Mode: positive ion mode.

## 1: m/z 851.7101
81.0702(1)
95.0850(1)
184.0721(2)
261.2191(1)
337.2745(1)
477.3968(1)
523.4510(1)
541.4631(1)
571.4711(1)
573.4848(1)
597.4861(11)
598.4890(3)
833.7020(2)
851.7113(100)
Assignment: Ion formula probably C55H95O6+.

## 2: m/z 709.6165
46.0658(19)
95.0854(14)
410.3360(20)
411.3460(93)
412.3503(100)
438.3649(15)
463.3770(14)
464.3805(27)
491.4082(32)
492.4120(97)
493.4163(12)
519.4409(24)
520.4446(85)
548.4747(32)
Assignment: Ion formula probably C43H82NO6+. What was isolated is the M+1 isotope of that ion.

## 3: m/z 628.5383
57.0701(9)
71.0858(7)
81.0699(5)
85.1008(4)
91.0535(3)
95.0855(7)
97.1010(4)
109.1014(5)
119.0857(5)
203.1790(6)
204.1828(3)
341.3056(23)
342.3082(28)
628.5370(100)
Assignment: Ion formula C41H71O4+; adduct and structure open. Likely class: Glycerolipids. What was isolated is the M+1 isotope of that ion. (p = 0.93).

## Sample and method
Organism: Homo sapiens
Acquired on: 6545 Q-TOF LC/MS
Dose: 20 uL injection
Project: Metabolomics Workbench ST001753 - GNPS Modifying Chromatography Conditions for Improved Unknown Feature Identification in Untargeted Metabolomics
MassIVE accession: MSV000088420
